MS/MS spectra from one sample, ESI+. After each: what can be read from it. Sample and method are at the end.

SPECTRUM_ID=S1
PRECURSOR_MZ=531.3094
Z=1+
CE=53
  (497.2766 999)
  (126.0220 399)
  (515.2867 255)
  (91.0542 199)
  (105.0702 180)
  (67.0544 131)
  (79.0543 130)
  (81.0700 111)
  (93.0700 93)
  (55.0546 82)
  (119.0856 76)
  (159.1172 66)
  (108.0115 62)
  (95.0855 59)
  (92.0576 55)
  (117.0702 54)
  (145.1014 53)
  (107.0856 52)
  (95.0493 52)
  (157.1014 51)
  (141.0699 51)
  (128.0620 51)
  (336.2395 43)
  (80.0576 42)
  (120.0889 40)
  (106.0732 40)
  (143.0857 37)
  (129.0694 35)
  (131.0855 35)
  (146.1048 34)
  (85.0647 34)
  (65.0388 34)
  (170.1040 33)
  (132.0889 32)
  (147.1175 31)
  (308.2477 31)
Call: Ion formula probably C26H47N2O7S+. This ion alone may not settle the call. Retention time: 181 s.

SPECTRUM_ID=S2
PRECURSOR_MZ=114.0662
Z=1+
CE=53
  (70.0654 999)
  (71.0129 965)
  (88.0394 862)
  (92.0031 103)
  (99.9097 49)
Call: Ion formula probably C4H8N3O+. This spectrum alone may not be enough to confirm it. Some main peaks are unassigned, so the spectrum may be mixed. Retention time: 152 s.

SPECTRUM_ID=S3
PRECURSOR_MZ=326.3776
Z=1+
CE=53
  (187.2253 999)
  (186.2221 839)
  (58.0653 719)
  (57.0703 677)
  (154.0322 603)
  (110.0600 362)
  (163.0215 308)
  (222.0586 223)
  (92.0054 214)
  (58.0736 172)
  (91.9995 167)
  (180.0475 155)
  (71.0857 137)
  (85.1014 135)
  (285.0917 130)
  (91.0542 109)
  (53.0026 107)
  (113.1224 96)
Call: Ion formula C22H48N+; adduct and structure open. Some main peaks are unassigned, so the spectrum may be mixed. Retention time: 181 s.

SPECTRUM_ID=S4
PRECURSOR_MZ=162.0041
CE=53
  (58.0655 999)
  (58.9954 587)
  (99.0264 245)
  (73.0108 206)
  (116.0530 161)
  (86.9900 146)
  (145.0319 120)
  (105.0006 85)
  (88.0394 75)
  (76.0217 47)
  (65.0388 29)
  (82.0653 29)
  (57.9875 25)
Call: Candidate ion formulas, none certain: C5H8NOS2+, score 0.77. If C5H8NOS2+: peaks explained: 99.0264 C5H7S+, 86.9900 C3H3OS+, 76.0217 C2H6NS+, 73.0108 C3H5S+, 58.9954 C2H3S+, 58.0655 C3H8N+. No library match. The spectrum may be mixed. Retention time: 175 s.

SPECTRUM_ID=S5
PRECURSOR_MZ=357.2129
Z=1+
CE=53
  (72.0809 999) C4H10N+
  (284.1599 287) C13H22N3O4+
  (55.0547 249) C4H7+
  (256.1662 133) C12H22N3O3+
  (175.1081 109) C7H15N2O3+
  (185.0922 97) C8H13N2O3+
  (70.0654 94) C4H8N+
  (114.0555 83) C5H8NO2+
  (86.0604 78) C4H8NO+
  (126.1284 76) C8H16N+
  (143.1183 67) C7H15N2O+
  (92.0013 63)
  (84.0809 60) C5H10N+
  (246.1453 52) C10H20N3O4+
  (127.1310 46)
  (57.0578 31)
  (242.1169 27)
  (69.0702 25)
  (307.3061 20)
Call: Ion formula probably C16H29N4O5+. This spectrum alone may not be enough to confirm it. Confidence 0.83. Retention time: 146 s.

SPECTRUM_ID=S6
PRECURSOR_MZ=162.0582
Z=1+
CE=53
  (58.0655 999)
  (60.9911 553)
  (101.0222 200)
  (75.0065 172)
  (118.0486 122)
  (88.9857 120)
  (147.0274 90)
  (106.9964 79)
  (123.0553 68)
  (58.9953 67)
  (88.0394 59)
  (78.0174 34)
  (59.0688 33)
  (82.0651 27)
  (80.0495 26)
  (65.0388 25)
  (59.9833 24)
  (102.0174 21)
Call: C6H12NO2S+; most likely C6H11NO2S as [M+H]+. No structure assigned. Some main peaks are unassigned, so the spectrum may be mixed. Retention time: 171 s.

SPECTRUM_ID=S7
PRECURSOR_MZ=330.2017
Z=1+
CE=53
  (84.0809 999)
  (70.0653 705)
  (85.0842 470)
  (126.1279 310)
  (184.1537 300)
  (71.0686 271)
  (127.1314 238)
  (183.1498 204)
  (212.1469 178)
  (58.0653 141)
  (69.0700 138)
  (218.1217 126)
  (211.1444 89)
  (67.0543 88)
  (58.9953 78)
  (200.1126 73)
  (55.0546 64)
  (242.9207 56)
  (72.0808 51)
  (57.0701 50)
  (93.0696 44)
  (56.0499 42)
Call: Small ions: 126.1279 C8H16N+, 84.0809 C5H10N+, 72.0808 C4H10N+, 70.0653 C4H8N+, 69.0700 C5H9+, 67.0543 C5H7+, 58.0653 C3H8N+, 55.0546 C4H7+. Formula: undetermined. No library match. Retention time: 175 s.

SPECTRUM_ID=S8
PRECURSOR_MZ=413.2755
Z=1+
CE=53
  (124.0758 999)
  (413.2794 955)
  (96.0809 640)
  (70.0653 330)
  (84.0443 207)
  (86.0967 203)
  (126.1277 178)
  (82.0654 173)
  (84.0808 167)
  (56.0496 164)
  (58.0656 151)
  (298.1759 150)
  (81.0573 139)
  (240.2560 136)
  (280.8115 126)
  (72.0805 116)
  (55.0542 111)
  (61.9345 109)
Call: Candidate ion formulas, none certain: C20H37N4O5+, score 0.79. Top candidate: [M+H]+ of C20H36N4O5. If C20H37N4O5+: assigned ions: 298.1759 C14H24N3O4+, 126.1277 C8H16N+, 124.0758 C7H10NO+, 96.0809 C6H10N+, 86.0967 C5H12N+, 84.0808 C5H10N+, 84.0443 C4H6NO+, 82.0654 C5H8N+, 72.0805 C4H10N+, 70.0653 C4H8N+, 58.0656 C3H8N+, 56.0496 C3H6N+, 55.0542 C4H7+. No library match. Retention time: 148 s.

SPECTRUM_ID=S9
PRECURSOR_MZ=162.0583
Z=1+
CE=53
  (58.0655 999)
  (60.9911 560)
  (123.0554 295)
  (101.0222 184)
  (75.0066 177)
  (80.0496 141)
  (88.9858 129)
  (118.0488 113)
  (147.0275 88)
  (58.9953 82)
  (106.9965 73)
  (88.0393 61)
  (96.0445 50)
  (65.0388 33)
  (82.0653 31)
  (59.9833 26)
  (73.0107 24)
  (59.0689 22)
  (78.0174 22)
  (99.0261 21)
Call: C6H12NO2S+; most likely C6H11NO2S as [M+H]+. No structure assigned. Some main peaks are unassigned, so the spectrum may be mixed. Retention time: 168 s.

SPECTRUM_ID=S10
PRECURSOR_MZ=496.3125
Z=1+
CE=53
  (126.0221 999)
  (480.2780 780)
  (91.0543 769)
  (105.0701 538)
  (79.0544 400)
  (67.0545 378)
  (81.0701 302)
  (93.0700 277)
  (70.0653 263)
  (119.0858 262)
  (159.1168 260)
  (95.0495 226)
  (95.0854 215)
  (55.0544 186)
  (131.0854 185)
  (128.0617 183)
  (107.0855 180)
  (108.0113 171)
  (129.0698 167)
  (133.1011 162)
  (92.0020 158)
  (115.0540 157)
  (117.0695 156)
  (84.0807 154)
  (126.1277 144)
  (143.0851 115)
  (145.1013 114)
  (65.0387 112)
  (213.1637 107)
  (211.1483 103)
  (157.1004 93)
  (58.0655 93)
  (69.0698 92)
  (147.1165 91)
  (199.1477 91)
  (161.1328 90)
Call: Small ions: 161.1328 C12H17+, 159.1168 C12H15+, 145.1013 C11H13+, 133.1011 C10H13+, 131.0854 C10H11+, 129.0698 C10H9+, 126.1277 C8H16N+, 119.0858 C9H11+, 115.0540 C9H7+, 107.0855 C8H11+, 105.0701 C8H9+, 95.0854 C7H11+, 95.0495 C6H7O+, 93.0700 C7H9+, 91.0543 C7H7+, 84.0807 C5H10N+, 81.0701 C6H9+, 79.0544 C6H7+, 70.0653 C4H8N+, 69.0698 C5H9+, 67.0545 C5H7+, 65.0387 C5H5+, 58.0655 C3H8N+, 55.0544 C4H7+. Formula: undetermined. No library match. Retention time: 145 s.

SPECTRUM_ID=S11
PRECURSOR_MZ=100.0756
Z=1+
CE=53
  (61.0400 999)
  (87.0680 776)
  (72.0446 293) C3H6NO+
  (92.0051 152)
  (58.0654 135) C3H8N+
  (91.9990 78)
  (53.0024 55) C3HO+
  (60.0447 44) C2H6NO+
Call: Ion formula C5H10NO+; adduct and structure open. Confidence 0.90. Retention time: 158 s.

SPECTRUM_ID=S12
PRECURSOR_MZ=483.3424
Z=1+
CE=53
  (467.3201 999)
  (84.0809 403) C5H10N+
  (141.1023 228) C7H13N2O+
  (91.0543 219) C7H7+
  (105.0700 187) C8H9+
  (449.3094 159)
  (79.0542 149) C6H7+
  (76.0394 132) C2H6NO2+
  (431.3009 127)
  (70.0652 122) C4H8N+
  (55.0545 105) C4H7+
  (67.0544 102) C5H7+
  (169.0981 96) C8H13N2O2+
  (81.0700 94) C6H9+
  (210.1365 76)
  (92.0034 74)
  (93.0699 71) C7H9+
  (119.0854 71) C9H11+
  (413.2876 64)
  (86.0964 64) C5H12N+
  (95.0494 61) C6H7O+
  (128.0623 61)
  (157.1012 59) C12H13+
  (158.1048 59)
  (95.0855 58) C7H11+
  (96.0809 57) C6H10N+
  (92.0577 55)
  (145.1012 54) C11H13+
  (51.9241 54)
  (107.0859 53) C8H11+
  (133.1014 52) C10H13+
  (200.1521 52)
  (106.0730 51)
  (320.2464 50)
  (467.2531 50)
  (141.0703 50) C11H9+
Call: Ion formula probably C26H47N2O6+. Confidence 0.60. Retention time: 162 s.

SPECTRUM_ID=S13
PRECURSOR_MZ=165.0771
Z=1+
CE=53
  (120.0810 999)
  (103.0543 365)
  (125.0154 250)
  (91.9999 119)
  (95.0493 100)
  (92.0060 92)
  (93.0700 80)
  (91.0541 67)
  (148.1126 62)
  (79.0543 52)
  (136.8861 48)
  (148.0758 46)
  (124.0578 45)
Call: Ion formula C7H9N4O+; adduct and structure open. A better scan would help confirm this. Some main peaks are unassigned, so the spectrum may be mixed. Retention time: 155 s.

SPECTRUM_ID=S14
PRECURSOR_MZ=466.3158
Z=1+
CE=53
  (431.2986 999)
  (413.2892 779) C23H41O6+
  (91.0544 495) C7H7+
  (449.3081 459)
  (105.0701 387) C8H9+
  (67.0545 318) C5H7+
  (92.0013 300)
  (79.0542 284) C6H7+
  (76.0392 244) C2H6NO2+
  (106.0733 198)
  (95.0856 198) C7H11+
  (81.0702 185) C6H9+
  (55.0546 183) C4H7+
  (119.0859 177) C9H11+
  (128.0624 147) C10H8+•
  (143.0855 139) C11H11+
  (107.0860 139) C8H11+
  (93.0699 136) C7H9+
  (129.0701 133) C10H9+
  (158.1046 128)
  (141.0704 119) C11H9+
  (209.1313 118)
  (156.0899 118)
  (159.1171 110) C12H15+
  (211.1472 109)
  (197.1315 108)
  (94.0733 107)
  (131.0852 106) C10H11+
  (165.0909 104) C10H13O2+
  (92.0577 103)
  (169.1010 102) C13H13+
  (95.0493 102) C6H7O+
  (157.1010 98) C12H13+
  (109.1009 94) C8H13+
  (210.1360 91)
  (134.1044 85)
Call: Ion formula C26H44NO6+; adduct and structure open. Confidence 0.94. Retention time: 165 s.

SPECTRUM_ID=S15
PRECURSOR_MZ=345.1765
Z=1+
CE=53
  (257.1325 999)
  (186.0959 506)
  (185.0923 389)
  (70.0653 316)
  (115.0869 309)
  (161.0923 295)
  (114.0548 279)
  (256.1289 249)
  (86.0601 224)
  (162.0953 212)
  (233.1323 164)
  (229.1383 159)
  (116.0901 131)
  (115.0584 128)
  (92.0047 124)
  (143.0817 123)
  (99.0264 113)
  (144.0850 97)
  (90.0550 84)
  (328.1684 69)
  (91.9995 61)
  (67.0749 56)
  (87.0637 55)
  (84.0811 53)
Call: Ion formula C14H25N4O6+; adduct and structure open. Retention time: 148 s.

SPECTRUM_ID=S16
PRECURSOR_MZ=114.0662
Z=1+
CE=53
  (114.0663 999) C4H8N3O+ precursor
  (86.0713 69) C3H8N3+
  (104.0819 26)
  (73.0107 18)
  (81.0817 8)
Call: C4H8N3O+; most likely C4H7N3O as [M+H]+. No structure assigned. Confidence 0.89. Retention time: 161 s.
Ranked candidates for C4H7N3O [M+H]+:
- Creatinine, Cn1cc(O)nc1N: 14%
- something else: 86%

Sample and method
Sample origin: Mus musculus
Instrument: Thermo Q Exactive Orbitrap
Preparation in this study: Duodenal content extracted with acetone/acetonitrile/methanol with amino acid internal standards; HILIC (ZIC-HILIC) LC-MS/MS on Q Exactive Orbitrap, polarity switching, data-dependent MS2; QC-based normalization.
Dose: 3 µg per mouse
Treatment: intracerebroventricular leptin
Material: duodenum intestinal content
Time: 4 h after injection
Run details: sample source: Intestinal content
Study: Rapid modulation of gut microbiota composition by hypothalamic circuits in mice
